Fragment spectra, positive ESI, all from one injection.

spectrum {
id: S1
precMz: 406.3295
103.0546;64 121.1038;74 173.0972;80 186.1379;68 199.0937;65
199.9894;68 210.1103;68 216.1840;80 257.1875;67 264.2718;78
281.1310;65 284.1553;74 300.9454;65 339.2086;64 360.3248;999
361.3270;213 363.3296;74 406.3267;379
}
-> Tentative composition C25H44NO3+. (p = 0.55). Eluted at 754 s.
Peak formulas, by exact mass: 103.0546 = C8H7+; 360.3248 = C24H42NO+ (loss of CH2O2); 406.3267 = C25H44NO3+ (precursor)

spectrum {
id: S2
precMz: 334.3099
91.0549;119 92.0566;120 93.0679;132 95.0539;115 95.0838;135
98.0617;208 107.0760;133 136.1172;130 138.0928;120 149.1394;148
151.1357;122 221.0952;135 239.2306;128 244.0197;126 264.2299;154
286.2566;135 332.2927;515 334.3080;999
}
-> Tentative composition C22H40NO+. Some main peaks are unassigned, so the spectrum may be mixed. Eluted at 758 s.

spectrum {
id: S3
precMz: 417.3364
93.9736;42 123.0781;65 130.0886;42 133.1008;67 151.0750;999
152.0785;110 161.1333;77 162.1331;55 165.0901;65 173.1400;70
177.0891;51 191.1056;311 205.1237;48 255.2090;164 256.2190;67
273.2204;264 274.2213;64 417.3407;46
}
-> The ion is C27H45O3+. A better scan would help confirm this. (p = 0.94). Eluted at 759 s.
Structure candidates for C27H44O3 [M+H]+, most likely first: 0.21 Tigogenin, CC1CCC2(OC1)OC1CC3C4CCC5CC(O)CCC5(C)C4CCC3(C)C1C2C; 0.15 CC1=C(CCC(C)CO)OC2CC3C4CCC5CC(O)CCC5(C)C4CCC3(C)C12; 0.06 CC1CCC2(OC1)OC1CC3C4CCC5CCC(O)CC5(C)C4CCC3(C)C1C2C; 0.05 CC1CCC2(OC1)OC1CC3C4CCC5CCCCC5(C)C4CC(O)C3(C)C1C2C; 0.03 CC1COC2(CC3C(CC4C5CCC6CC(O)CCC6(C)C5CCC34C)O2)C(C)C1; 0.50 something else
Peak formulas, by exact mass: 133.1008 = C10H13+; 151.0750 = C9H11O2+; 161.1333 = C12H17+; 165.0901 = C10H13O2+; 191.1056 = C12H15O2+; 255.2090 = C19H27+ (loss of C8H18O3); 273.2204 = C19H29O+ (loss of C8H16O2)

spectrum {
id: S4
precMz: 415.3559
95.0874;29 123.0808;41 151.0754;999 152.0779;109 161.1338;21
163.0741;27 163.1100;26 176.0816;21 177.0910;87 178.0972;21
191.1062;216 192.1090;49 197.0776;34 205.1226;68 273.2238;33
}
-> Tentative composition C28H47O2+. Likely class: Prenol lipids. (p = 0.87). Eluted at 762 s.
Structure candidates for C28H46O2 [M+H]+, most likely first: 0.28 CC(C)=CCCC(C)CCCC(C)CCCC1(C)CCc2cc(O)c(C)c(C)c2O1; 0.13 CC(C)=CCCC(C)CCCC(C)CCCC1(C)CCc2c(C)c(O)cc(C)c2O1; 0.59 something else
Peak formulas, by exact mass: 123.0808 = C8H11O+; 151.0754 = C9H11O2+; 177.0910 = C11H13O2+; 191.1062 = C12H15O2+; 205.1226 = C13H17O2+

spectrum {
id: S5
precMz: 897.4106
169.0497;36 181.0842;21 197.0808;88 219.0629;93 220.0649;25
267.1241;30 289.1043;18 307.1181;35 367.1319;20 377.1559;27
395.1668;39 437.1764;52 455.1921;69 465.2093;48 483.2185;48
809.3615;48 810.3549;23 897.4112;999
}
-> C42H66NaO19+; most likely C42H66O19 as [M+Na]+. No structure assigned. A better scan would help confirm this. (p = 0.82). Eluted at 765 s.
Structure candidates for C42H66O19 [M+Na]+, most likely first: 0.08 CC(=O)OC1C(OC(=O)C(C)C)C(COC(=O)C(C)C)OC1(COC(=O)C(C)C)OC1OC(COC(=O)C(C)C)C(OC(=O)C(C)C)C(OC(=O)C(C)C)C1OC(=O)C(C)C; 0.07 CC(=O)OCC1OC(OC2OC(COC(=O)C(C)C)C(OC(=O)C(C)C)C(OC(=O)C(C)C)C2OC(=O)C(C)C)C(OC(=O)C(C)C)C(OC(=O)C(C)C)C1OC(=O)C(C)C; 0.06 CC(=O)OC1C(COC(=O)C(C)C)OC(OC2OC(COC(=O)C(C)C)C(OC(=O)C(C)C)C(OC(=O)C(C)C)C2OC(=O)C(C)C)C(OC(=O)C(C)C)C1OC(=O)C(C)C; 0.79 something else
Peak formulas, by exact mass: 169.0497 = C8H9O4+; 197.0808 = C10H13O4+; 219.0629 = C10H12NaO4+; 267.1241 = C14H19O5+; 307.1181 = C16H19O6+; 455.1921 = C22H31O10+; 809.3615 = C40H57O17+ (loss of C2H9NaO2); 897.4112 = C42H66NaO19+ (precursor)

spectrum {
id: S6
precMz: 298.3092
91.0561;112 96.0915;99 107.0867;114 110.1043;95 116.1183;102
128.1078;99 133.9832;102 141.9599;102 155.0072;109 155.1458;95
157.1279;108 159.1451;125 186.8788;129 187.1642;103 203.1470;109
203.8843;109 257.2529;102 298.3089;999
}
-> Tentative composition C19H40NO+. A better scan would help confirm this. Eluted at 771 s.

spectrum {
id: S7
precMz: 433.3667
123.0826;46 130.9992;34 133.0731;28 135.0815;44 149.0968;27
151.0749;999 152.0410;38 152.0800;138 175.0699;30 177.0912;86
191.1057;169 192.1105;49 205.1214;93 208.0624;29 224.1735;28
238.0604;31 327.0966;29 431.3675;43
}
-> C28H49O3+; most likely C28H48O3 as [M+H]+. No structure assigned. A better scan would help confirm this. (p = 0.72). Eluted at 772 s.
Structure candidates for C28H48O3 [M+H]+, most likely first: 0.17 13'-Hydroxy-gamma-tocopherol, Cc1c(O)cc2c(c1C)OC(C)(CCCC(C)CCCC(C)CCCC(C)CO)CC2; 0.83 something else
Peak formulas, by exact mass: 151.0749 = C9H11O2+; 177.0912 = C11H13O2+; 191.1057 = C12H15O2+; 205.1214 = C13H17O2+

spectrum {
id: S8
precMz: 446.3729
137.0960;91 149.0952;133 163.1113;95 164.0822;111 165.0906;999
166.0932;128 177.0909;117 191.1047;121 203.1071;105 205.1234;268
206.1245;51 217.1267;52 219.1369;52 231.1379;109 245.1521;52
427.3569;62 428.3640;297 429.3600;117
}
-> Tentative composition C29H49O3+. What was isolated is the M+1 isotope of that ion. (p = 0.71). Eluted at 783 s.

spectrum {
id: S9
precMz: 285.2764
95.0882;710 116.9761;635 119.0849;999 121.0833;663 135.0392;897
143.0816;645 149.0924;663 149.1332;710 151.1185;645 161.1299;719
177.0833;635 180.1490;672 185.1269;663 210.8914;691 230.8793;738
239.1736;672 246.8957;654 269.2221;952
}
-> Tentative composition C18H37O2+. A better scan would help confirm this. Some main peaks are unassigned, so the spectrum may be mixed. Eluted at 789 s.

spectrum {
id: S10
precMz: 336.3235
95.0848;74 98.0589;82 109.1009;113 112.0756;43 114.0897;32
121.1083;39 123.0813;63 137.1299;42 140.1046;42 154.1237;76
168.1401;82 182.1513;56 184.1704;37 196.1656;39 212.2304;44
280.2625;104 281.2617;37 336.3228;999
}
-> Tentative composition C22H42NO+. A better scan would help confirm this. Eluted at 790 s.

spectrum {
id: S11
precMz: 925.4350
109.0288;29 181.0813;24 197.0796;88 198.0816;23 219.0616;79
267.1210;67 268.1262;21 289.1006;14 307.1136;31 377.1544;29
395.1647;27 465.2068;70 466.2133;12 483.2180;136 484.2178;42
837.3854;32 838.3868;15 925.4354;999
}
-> Tentatively CC(C)C(=O)OCC1OC(OC2C(COC(=O)C(C)C)OC(OC(=O)C(C)C)C(OC(=O)C(C)C)C2OC(=O)C(C)C)C(OC(=O)C(C)C)C(OC(=O)C(C)C)C1OC(=O)C(C)C or a related isomer (C44H70O19, [M+Na]+). Likely class: Organooxygen compounds. (p = 0.51). Eluted at 792 s.
Structure candidates for C44H70O19 [M+Na]+, most likely first: 0.24 CC(C)C(=O)OCC1OC(OC2(COC(=O)C(C)C)OC(COC(=O)C(C)C)C(OC(=O)C(C)C)C2OC(=O)C(C)C)C(OC(=O)C(C)C)C(OC(=O)C(C)C)C1OC(=O)C(C)C; 0.11 CCCC(=O)OCC1OC(OC2C(COC(=O)CCC)OC(COC(=O)CCC)(OC(=O)CCC)C2OC(=O)CCC)C(OC(=O)CCC)C(OC(=O)CCC)C1OC(=O)CCC; 0.08 CC(C)C(=O)OCC1OC(OC2C(COC(=O)C(C)C)OC(OC(=O)C(C)C)C(OC(=O)C(C)C)C2OC(=O)C(C)C)C(OC(=O)C(C)C)C(OC(=O)C(C)C)C1OC(=O)C(C)C; 0.07 CC(C)C(=O)OCC1OC(OC2OC(COC(=O)C(C)C)C(OC(=O)C(C)C)C(OC(=O)C(C)C)C2OC(=O)C(C)C)C(OC(=O)C(C)C)C(OC(=O)C(C)C)C1OC(=O)C(C)C; 0.07 CCCC(=O)OCC1OC(OC2(COC(=O)CCC)OC(COC(=O)CCC)C(OC(=O)CCC)C2OC(=O)CCC)C(OC(=O)CCC)C(OC(=O)CCC)C1OC(=O)CCC; 0.43 something else
Peak formulas, by exact mass: 109.0288 = C6H5O2+; 197.0796 = C10H13O4+; 219.0616 = C10H12NaO4+; 289.1006 = C23H13+; 307.1136 = C14H20NaO6+; 925.4354 = C44H70NaO19+ (precursor)

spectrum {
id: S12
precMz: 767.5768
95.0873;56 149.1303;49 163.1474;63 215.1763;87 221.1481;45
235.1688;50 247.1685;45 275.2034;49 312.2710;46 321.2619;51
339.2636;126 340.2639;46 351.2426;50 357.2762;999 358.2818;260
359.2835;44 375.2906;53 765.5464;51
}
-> The ion is C48H79O7+. Likely class: Steroids and steroid derivatives. A better scan would help confirm this. (p = 0.90). Eluted at 793 s.
Peak formulas, by exact mass: 163.1474 = C12H19+; 235.1688 = C15H23O2+; 247.1685 = C16H23O2+; 321.2619 = C17H37O5+; 357.2762 = C24H37O2+; 375.2906 = C24H39O3+

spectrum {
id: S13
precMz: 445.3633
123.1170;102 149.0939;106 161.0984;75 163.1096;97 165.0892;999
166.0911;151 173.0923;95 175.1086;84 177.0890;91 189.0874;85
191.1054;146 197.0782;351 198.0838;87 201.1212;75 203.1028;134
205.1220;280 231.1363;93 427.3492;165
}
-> Fragments with one fitting formula: 123.1170 C9H15+. Eluted at 794 s.

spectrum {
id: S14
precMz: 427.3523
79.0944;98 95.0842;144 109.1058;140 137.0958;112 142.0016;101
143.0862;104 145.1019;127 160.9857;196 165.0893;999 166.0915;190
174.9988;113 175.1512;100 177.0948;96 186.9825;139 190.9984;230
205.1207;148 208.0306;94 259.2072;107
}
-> Fragments with one fitting formula: 145.1019 C11H13+, 143.0862 C11H11+. Eluted at 794 s.

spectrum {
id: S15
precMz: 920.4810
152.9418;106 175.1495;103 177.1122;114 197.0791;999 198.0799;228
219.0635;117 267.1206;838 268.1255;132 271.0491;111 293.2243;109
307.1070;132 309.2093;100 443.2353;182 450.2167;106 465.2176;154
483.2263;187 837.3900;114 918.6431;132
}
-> C44H74NO19+; most likely C44H70O19 as [M+NH4]+. No structure assigned. A better scan would help confirm this. (p = 0.74). Eluted at 794 s.
Structure candidates for C44H70O19 [M+NH4]+, most likely first: 0.11 CC(C)C(=O)OCC1OC(OC2(COC(=O)C(C)C)OC(COC(=O)C(C)C)C(OC(=O)C(C)C)C2OC(=O)C(C)C)C(OC(=O)C(C)C)C(OC(=O)C(C)C)C1OC(=O)C(C)C; 0.06 CC(C)C(=O)OCC1OC(OC2C(COC(=O)C(C)C)OC(OC(=O)C(C)C)C(OC(=O)C(C)C)C2OC(=O)C(C)C)C(OC(=O)C(C)C)C(OC(=O)C(C)C)C1OC(=O)C(C)C; 0.06 CCCC(=O)OCC1OC(OC2C(COC(=O)CCC)OC(COC(=O)CCC)(OC(=O)CCC)C2OC(=O)CCC)C(OC(=O)CCC)C(OC(=O)CCC)C1OC(=O)CCC; 0.05 CC(C)C(=O)OCC1OC(OC2OC(COC(=O)C(C)C)C(OC(=O)C(C)C)C(OC(=O)C(C)C)C2OC(=O)C(C)C)C(OC(=O)C(C)C)C(OC(=O)C(C)C)C1OC(=O)C(C)C; 0.04 CCCC(=O)OCC1OC(OC2(COC(=O)CCC)OC(COC(=O)CCC)C(OC(=O)CCC)C2OC(=O)CCC)C(OC(=O)CCC)C(OC(=O)CCC)C1OC(=O)CCC; 0.68 something else
Peak formulas, by exact mass: 177.1122 = C8H17O4+; 197.0791 = C10H13O4+; 219.0635 = C12H11O4+; 267.1206 = C14H19O5+; 293.2243 = C22H29+; 443.2353 = C33H31O+; 450.2167 = C16H36NO13+

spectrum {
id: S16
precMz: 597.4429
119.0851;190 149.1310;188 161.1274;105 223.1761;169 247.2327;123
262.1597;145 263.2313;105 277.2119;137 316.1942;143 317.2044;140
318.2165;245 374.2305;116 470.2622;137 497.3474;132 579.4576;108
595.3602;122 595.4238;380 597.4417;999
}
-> Fragments with one fitting formula: 119.0851 C9H11+. Eluted at 796 s.

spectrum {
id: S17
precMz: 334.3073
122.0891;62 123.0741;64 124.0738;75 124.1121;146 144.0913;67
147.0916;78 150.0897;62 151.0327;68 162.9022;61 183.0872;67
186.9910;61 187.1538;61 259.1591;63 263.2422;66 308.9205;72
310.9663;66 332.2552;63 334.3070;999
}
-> Tentative composition C22H40NO+. A better scan would help confirm this. Eluted at 799 s.

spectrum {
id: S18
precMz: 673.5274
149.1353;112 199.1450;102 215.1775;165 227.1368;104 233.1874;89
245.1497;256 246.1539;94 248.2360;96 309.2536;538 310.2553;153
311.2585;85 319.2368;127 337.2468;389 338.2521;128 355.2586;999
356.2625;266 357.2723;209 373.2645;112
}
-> No confident match or formula. Eluted at 829 s.

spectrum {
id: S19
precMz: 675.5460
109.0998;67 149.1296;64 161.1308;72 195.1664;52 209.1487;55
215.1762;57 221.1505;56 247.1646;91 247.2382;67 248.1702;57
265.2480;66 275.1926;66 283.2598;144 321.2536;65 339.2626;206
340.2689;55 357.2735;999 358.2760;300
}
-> Tentative composition C37H76N2O6P+. The call may need more than this one scan. Eluted at 848 s.

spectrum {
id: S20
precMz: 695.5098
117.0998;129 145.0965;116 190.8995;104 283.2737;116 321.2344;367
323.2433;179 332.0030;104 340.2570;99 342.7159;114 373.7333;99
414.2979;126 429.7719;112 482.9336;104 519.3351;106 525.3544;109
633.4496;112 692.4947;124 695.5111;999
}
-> Fragments with one fitting formula: 145.0965 C6H13N2O2+. Eluted at 850 s.

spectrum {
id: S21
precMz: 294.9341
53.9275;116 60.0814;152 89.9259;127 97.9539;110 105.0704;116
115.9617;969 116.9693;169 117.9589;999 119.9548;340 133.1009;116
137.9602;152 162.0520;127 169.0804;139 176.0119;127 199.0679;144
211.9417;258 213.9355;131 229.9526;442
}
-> Fragments with one fitting formula: 60.0814 C3H10N+. Eluted at 903 s.

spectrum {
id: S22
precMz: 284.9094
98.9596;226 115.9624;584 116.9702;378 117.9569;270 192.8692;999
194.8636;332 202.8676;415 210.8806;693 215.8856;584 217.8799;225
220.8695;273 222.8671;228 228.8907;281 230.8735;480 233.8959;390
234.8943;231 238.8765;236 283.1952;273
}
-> Reads as inorganic or metal-containing ion. (p = 0.80). Eluted at 927 s.

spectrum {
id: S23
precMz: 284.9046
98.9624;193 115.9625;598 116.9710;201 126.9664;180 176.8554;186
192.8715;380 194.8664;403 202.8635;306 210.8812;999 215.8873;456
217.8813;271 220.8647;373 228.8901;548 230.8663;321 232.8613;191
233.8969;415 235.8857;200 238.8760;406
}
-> Reads as inorganic or metal-containing ion. (p = 0.80). Eluted at 937 s.

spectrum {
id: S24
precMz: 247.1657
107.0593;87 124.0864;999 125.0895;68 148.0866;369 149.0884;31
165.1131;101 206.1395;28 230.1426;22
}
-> Tentative composition C12H19N6+. (p = 0.74). Eluted at 972 s.
Peak formulas, by exact mass: 107.0593 = C6H7N2+ (loss of C6H12N4); 124.0864 = C6H10N3+ (loss of C6H9N3); 148.0866 = C8H10N3+ (loss of C4H9N3); 165.1131 = C8H13N4+ (loss of C4H6N2)

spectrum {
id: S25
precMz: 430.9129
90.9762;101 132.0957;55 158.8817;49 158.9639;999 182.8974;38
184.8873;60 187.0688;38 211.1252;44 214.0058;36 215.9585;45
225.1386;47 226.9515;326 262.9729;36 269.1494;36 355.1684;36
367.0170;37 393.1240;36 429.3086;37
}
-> Reads as inorganic or metal-containing ion. (p = 0.80). Eluted at 972 s.

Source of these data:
Organisms in the study include: Homo sapiens, Rattus norvegicus
Acquired on: maXis
Preparation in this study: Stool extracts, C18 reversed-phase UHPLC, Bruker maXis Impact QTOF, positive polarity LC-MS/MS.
Material: stool
Method: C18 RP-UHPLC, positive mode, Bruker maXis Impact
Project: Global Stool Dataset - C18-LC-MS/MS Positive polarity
